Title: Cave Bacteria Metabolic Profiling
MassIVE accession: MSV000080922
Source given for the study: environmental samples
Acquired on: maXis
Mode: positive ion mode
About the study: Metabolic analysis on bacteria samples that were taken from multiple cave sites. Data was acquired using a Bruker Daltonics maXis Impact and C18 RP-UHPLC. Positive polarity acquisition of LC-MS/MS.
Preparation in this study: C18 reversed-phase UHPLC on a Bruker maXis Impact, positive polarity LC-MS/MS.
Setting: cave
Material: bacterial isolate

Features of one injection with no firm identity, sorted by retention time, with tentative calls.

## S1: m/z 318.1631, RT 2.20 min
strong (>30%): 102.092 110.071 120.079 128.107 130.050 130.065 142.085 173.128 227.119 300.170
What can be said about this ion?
Tentative composition C13H24N3O6+. This scan alone may not settle the call. Confidence 0.58.
Fragment ions: 173.128: C8H17N2O2+; 142.085: C7H12NO2+; 130.065: C9H8N+; 130.050: C5H8NO3+; 128.107: C7H14NO+; 120.079: C8H10N+; 110.071: C5H8N3+; 102.092: C5H12NO+

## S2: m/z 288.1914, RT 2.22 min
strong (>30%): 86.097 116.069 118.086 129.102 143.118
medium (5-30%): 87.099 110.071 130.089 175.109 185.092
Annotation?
Ion C13H26N3O4+, likely [M+H]+ of C13H25N3O4; structure open. Confidence 0.89.
Fragment ions: 185.092: C8H13N2O3+; 175.109: C7H15N2O3+; 143.118: C7H15N2O+; 129.102: C6H13N2O+; 118.086: C5H12NO2+; 116.069: C5H10NO2+; 110.071: C5H8N3+; 86.097: C5H12N+
Possible structures for C13H25N3O4 [M+H]+ (probability): Ile-Gly-Val, CCC(C)C(N)C(=O)NCC(=O)NC(C(=O)O)C(C)C, p=0.13; Leu-Gly-Val, CC(C)CC(N)C(=O)NCC(=O)NC(C(=O)O)C(C)C, p=0.11; not listed, p=0.76

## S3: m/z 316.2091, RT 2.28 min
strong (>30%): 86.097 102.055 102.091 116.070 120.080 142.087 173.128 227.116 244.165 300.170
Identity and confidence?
Tentative composition C16H30NO5+. This scan alone may not settle the call. Confidence 0.66.
Fragment ions: 142.087: C7H12NO2+; 120.080: C8H10N+; 116.070: C5H10NO2+; 102.091: C5H12NO+; 102.055: C4H8NO2+; 86.097: C5H12N+
Possible structures for C16H29NO5 [M+H]+ (probability): COC(=O)CCC(=O)OCCN1C(C)(C)CC(O)CC1(C)C, p=0.27; C=C(CC(=O)OC)OOCCN1C(C)(C)CC(O)CC1(C)C, p=0.05; COC(=O)CCC(=O)OCCN1C(C)(C)CCC(O)C1(C)C, p=0.04; not listed, p=0.64

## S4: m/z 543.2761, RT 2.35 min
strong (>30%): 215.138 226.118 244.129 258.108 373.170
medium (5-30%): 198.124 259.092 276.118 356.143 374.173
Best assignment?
Ion C23H39N6O9+, likely [M+H]+ of C23H38N6O9; structure open. Confidence 0.89.
Fragment ions: 258.108: C10H16N3O5+; 244.129: C10H18N3O4+; 226.118: C10H16N3O3+; 198.124: C9H16N3O2+

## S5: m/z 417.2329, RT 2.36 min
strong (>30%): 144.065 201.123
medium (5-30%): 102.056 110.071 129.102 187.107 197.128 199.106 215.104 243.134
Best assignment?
Ion C18H33N4O7+, likely [M+H]+ of C18H32N4O7; structure open. This scan alone may not settle the call. Confidence 0.75.
Fragment ions: 243.134: C11H19N2O4+; 215.104: C9H15N2O4+; 201.123: C9H17N2O3+; 197.128: C10H17N2O2+; 187.107: C8H15N2O3+; 144.065: C6H10NO3+; 129.102: C6H13N2O+; 110.071: C5H8N3+; 102.056: C4H8NO2+

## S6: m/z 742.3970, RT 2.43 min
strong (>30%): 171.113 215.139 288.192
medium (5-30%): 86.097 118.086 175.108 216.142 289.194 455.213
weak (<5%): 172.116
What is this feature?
Low-mass fragments fit 118.086 C5H12NO2+, 86.097 C5H12N+.

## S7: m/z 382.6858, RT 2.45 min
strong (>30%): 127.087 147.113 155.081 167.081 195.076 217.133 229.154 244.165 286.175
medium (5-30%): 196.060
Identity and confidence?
No confident match or formula.

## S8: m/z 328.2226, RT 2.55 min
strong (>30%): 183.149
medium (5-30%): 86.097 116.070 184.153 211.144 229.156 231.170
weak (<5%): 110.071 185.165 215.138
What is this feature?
Tentatively Ile-Val-Pro, CCC(C)C(N)C(=O)NC(C(=O)N1CCCC1C(=O)O)C(C)C or a related isomer (C16H29N3O4, [M+H]+). Confidence 0.51.
Fragment ions: 231.170: C11H23N2O3+ loss of C5H7NO; 229.156: C11H21N2O3+ loss of C5H9NO; 211.144: C11H19N2O2+; 183.149: C10H19N2O+; 116.070: C5H10NO2+; 110.071: C5H8N3+; 86.097: C5H12N+
Possible structures for C16H29N3O4 [M+H]+ (probability): Val-Leu-Pro, CC(C)CC(NC(=O)C(N)C(C)C)C(=O)N1CCCC1C(=O)O, p=0.29; Val-Ile-Pro, CCC(C)C(NC(=O)C(N)C(C)C)C(=O)N1CCCC1C(=O)O, p=0.15; Ile-Val-Pro, CCC(C)C(N)C(=O)NC(C(=O)N1CCCC1C(=O)O)C(C)C, p=0.03; Leu-Val-Pro, CC(C)CC(N)C(=O)NC(C(=O)N1CCCC1C(=O)O)C(C)C, p=0.03; not listed, p=0.50

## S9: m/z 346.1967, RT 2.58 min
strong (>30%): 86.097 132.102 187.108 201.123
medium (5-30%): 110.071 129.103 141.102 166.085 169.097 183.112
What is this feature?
Tentatively Leu-Asp-Val, CC(C)CC(N)C(=O)NC(CC(=O)O)C(=O)NC(C(=O)O)C(C)C or a related isomer (C15H27N3O6, [M+H]+). Confidence 0.51.
Fragment ions: 201.123: C9H17N2O3+; 187.108: C8H15N2O3+; 183.112: C9H15N2O2+; 169.097: C8H13N2O2+; 166.085: C9H12NO2+; 141.102: C7H13N2O+; 132.102: C6H14NO2+; 129.103: C6H13N2O+; 110.071: C5H8N3+; 86.097: C5H12N+

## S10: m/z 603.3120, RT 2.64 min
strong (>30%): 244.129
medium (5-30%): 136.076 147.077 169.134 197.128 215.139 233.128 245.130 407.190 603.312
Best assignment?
[M+H]+ of C29H42N6O8; probably CC(C)C(N)C(=O)N1CCCC1C(=O)NC(Cc1ccc(O)cc1)C(=O)N1CCCC1C(=O)NC(CCC(N)=O)C(=O)O or a near isomer. Confidence 0.76.
Fragment ions: 603.312: C29H43N6O8+ (precursor); 244.129: C10H18N3O4+; 233.128: C13H17N2O2+; 215.139: C10H19N2O3+; 197.128: C10H17N2O2+; 169.134: C9H17N2O+; 147.077: C5H11N2O3+; 136.076: C8H10NO+
Possible structures for C29H42N6O8 [M+H]+ (probability): CC(C)C(N)C(=O)N1CCCC1C(=O)NC(Cc1ccc(O)cc1)C(=O)N1CCCC1C(=O)NC(CCC(N)=O)C(=O)O, p=0.76; not listed, p=0.24

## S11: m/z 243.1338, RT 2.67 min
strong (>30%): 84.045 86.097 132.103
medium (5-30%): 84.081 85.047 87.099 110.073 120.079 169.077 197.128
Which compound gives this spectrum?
Ion C11H19N2O4+, likely [M+H]+ of C11H18N2O4; structure open. Confidence 0.83.
Fragment ions: 197.128: C10H17N2O2+ loss of CH2O2; 132.103: C6H14NO2+; 120.079: C8H10N+; 86.097: C5H12N+; 84.081: C5H10N+; 84.045: C4H6NO+
Possible structures for C11H18N2O4 [M+H]+ (probability): Pyroglutamylleucine, CC(C)CC(NC(=O)C1CCC(=O)N1)C(=O)O, p=0.12; PyroglutamylIsoleucine, CCC(C)C(NC(=O)C1CCC(=O)N1)C(=O)O, p=0.04; not listed, p=0.84

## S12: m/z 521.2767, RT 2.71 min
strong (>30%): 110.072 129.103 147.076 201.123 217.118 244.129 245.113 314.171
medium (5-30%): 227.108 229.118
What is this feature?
Not annotated.

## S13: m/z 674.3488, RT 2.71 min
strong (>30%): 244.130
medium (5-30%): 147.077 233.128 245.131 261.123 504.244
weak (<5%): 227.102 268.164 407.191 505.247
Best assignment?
Tentatively CC(N)C(=O)NC(C(=O)N1CCCC1C(=O)NC(Cc1ccc(O)cc1)C(=O)N1CCCC1C(=O)NC(CCC(N)=O)C(=O)O)C(C)C or a related isomer (C32H47N7O9, [M+H]+). Confidence 0.50.
Fragment ions: 261.123: C14H17N2O3+; 233.128: C13H17N2O2+; 147.077: C5H11N2O3+
Possible structures for C32H47N7O9 [M+H]+ (probability): CC(N)C(=O)NC(C(=O)N1CCCC1C(=O)NC(Cc1ccc(O)cc1)C(=O)N1CCCC1C(=O)NC(CCC(N)=O)C(=O)O)C(C)C, p=0.50; not listed, p=0.50

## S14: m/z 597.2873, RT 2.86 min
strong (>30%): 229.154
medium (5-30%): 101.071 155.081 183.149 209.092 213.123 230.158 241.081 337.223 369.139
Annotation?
Ion C26H41N6O10+, likely [M+H]+ of C26H40N6O10; structure open. Confidence 0.78.
Fragment ions: 229.154: C11H21N2O3+; 213.123: C10H17N2O3+; 209.092: C10H13N2O3+; 183.149: C10H19N2O+; 155.081: C7H11N2O2+; 101.071: C4H9N2O+

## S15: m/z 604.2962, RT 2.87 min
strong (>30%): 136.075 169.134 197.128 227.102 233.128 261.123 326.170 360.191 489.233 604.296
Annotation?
[M+H]+ of C29H41N5O9; probably beta-casochemotide-1, CC(C)C(NC(=O)C1CCCN1C(=O)C(N)Cc1ccc(O)cc1)C(=O)NC(CCC(=O)O)C(=O)N1CCCC1C(=O)O or a near isomer. Confidence 0.73.
Fragment ions: 604.296: C29H42N5O9+ (precursor); 489.233: C24H33N4O7+; 261.123: C14H17N2O3+; 233.128: C13H17N2O2+; 227.102: C10H15N2O4+; 197.128: C10H17N2O2+; 169.134: C9H17N2O+; 136.075: C8H10NO+
Possible structures for C29H41N5O9 [M+H]+ (probability): beta-casochemotide-1, CC(C)C(NC(=O)C1CCCN1C(=O)C(N)Cc1ccc(O)cc1)C(=O)NC(CCC(=O)O)C(=O)N1CCCC1C(=O)O, p=0.73; not listed, p=0.27

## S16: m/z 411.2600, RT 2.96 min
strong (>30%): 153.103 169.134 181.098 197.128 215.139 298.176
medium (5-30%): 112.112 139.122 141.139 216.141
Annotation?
Ion C20H35N4O5+, likely [M+H]+ of C20H34N4O5; structure open. Confidence 0.87.
Fragment ions: 298.176: C14H24N3O4+; 215.139: C10H19N2O3+; 197.128: C10H17N2O2+; 181.098: C9H13N2O2+; 169.134: C9H17N2O+; 153.103: C8H13N2O+; 141.139: C8H17N2+; 139.122: C8H15N2+; 112.112: C7H14N+

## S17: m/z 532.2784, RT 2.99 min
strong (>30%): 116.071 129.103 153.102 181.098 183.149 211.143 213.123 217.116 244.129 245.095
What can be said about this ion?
Low-mass fragments fit 116.071 C5H10NO2+.

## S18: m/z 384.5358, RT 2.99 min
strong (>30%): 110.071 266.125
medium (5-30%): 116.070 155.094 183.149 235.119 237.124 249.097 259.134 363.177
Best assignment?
Low-mass fragments fit 116.070 C5H10NO2+.

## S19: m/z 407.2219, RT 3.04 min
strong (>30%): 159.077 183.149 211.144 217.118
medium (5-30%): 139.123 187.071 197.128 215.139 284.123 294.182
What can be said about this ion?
Not annotated.

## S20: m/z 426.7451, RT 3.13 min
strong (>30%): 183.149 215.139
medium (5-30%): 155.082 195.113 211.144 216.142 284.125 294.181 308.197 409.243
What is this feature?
Unassigned.

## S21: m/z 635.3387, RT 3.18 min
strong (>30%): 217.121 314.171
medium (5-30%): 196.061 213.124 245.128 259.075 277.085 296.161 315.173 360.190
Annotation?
Ion C30H47N6O9+, likely [M+H]+ of C30H46N6O9; structure open. Confidence 0.76.
Fragment ions: 296.161: C14H22N3O4+; 245.128: C14H17N2O2+; 213.124: C10H17N2O3+
Possible structures for C30H46N6O9 [M+H]+ (probability): CC(C)CC(NC(=O)C1CCCN1C(=O)C1CCC(=O)N1)C(=O)N1CCCC1C(=O)N1CCCC1C(=O)NC(C(=O)O)C(C)O (in silico), p=0.10; CCC(C)C(NC(=O)C1CCCN1C(=O)C1CCC(=O)N1)C(=O)N1CCCC1C(=O)N1CCCC1C(=O)NC(C(=O)O)C(C)O (in silico), p=0.03; not listed, p=0.87

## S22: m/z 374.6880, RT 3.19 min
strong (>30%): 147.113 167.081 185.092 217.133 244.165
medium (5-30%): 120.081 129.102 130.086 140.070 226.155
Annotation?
Not annotated.

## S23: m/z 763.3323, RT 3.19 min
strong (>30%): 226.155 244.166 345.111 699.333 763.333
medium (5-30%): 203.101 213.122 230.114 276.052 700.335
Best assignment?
Tentative composition C35H51N6O11S+. Confidence 0.59.
Fragment ions: 763.333: C35H51N6O11S+ (precursor); 244.166: C11H22N3O3+; 230.114: C9H16N3O4+; 226.155: C11H20N3O2+

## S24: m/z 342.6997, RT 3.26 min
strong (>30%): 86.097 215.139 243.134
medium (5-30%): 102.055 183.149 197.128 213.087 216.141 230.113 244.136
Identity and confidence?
Low-mass fragments fit 102.055 C4H8NO2+, 86.097 C5H12N+. Possible markers: 86.097 (leucine or isoleucine immonium).

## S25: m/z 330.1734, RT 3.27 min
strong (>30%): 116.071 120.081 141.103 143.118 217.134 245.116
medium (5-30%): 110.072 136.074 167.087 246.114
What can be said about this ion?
Low-mass fragments fit 116.071 C5H10NO2+.

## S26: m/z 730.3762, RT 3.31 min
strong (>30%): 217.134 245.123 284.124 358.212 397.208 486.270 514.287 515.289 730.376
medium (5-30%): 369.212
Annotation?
Tentative composition C35H52N7O10+. This ion alone may not settle the call. Confidence 0.51.
Fragment ions: 730.376: C35H52N7O10+ (precursor); 217.134: C13H17N2O+

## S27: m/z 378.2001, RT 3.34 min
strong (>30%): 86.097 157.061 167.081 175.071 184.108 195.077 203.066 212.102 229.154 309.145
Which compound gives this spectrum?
Reads as magnesium adduct ion (MgC18H30N2O5+). Confidence 0.60.

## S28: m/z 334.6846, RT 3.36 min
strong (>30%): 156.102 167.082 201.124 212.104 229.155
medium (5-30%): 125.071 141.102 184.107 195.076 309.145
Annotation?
Unknown.

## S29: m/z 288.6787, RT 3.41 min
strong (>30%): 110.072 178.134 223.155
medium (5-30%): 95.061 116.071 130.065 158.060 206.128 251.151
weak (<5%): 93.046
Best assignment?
Unassigned.

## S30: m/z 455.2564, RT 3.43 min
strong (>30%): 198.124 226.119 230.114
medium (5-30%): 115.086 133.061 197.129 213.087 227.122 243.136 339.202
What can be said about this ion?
Low-mass fragments fit 115.086 C5H11N2O+. Candidate ion formulas, none certain: C23H39N2O5S+ (98% of fragment height).

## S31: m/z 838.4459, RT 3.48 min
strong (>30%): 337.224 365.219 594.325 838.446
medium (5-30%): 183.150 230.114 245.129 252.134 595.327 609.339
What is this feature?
Tentatively CCC(C)C(NC(=O)C1CCCN1C(=O)CNC(=O)C1CCCN1C(=O)C(Cc1ccccc1)NC(=O)C1CCCN1)C(=O)N1CCCC1C(=O)NC(CC(N)=O)C(=O)O or a related isomer (C41H59N9O10, [M+H]+). Confidence 0.52.
Fragment ions: 838.446: C41H60N9O10+ (precursor); 183.150: C10H19N2O+
Possible structures for C41H59N9O10 [M+H]+ (probability): CCC(C)C(NC(=O)C1CCCN1C(=O)CNC(=O)C1CCCN1C(=O)C(Cc1ccccc1)NC(=O)C1CCCN1)C(=O)N1CCCC1C(=O)NC(CC(N)=O)C(=O)O, p=0.52; CC(C)CC(NC(=O)C1CCCN1C(=O)CNC(=O)C1CCCN1C(=O)C(Cc1ccccc1)NC(=O)C1CCCN1)C(=O)N1CCCC1C(=O)NC(CC(N)=O)C(=O)O (in silico), p=0.05; not listed, p=0.43

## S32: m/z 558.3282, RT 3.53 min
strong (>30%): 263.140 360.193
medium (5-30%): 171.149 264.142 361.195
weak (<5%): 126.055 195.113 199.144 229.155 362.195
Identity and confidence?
[M+H]+ of C29H43N5O6; probably CC(C)C(N)C(=O)NC(C(=O)N1CCCC1C(=O)N1CCCC1C(=O)NC(Cc1ccccc1)C(=O)O)C(C)C or a near isomer. Confidence 0.78.
Fragment ions: 360.193: C19H26N3O4+; 263.140: C14H19N2O3+; 199.144: C10H19N2O2+; 195.113: C10H15N2O2+; 171.149: C9H19N2O+
Possible structures for C29H43N5O6 [M+H]+ (probability): CC(C)C(N)C(=O)NC(C(=O)N1CCCC1C(=O)N1CCCC1C(=O)NC(Cc1ccccc1)C(=O)O)C(C)C, p=0.78; not listed, p=0.22

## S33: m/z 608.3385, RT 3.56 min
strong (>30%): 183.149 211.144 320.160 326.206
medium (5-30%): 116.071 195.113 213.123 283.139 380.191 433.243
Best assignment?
Ion C28H46N7O8+, likely [M+H]+ of C28H45N7O8; structure open. Confidence 0.86.
Fragment ions: 213.123: C10H17N2O3+; 211.144: C11H19N2O2+; 195.113: C10H15N2O2+; 183.149: C10H19N2O+; 116.071: C5H10NO2+

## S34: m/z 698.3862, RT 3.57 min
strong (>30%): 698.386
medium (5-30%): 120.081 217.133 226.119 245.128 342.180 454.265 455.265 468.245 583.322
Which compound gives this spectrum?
Ion C35H52N7O8+, likely [M+H]+ of C35H51N7O8; structure open. This scan alone may not settle the call. Confidence 0.86.
Fragment ions: 698.386: C35H52N7O8+ (precursor); 245.128: C14H17N2O2+; 226.119: C10H16N3O3+; 217.133: C13H17N2O+; 120.081: C8H10N+
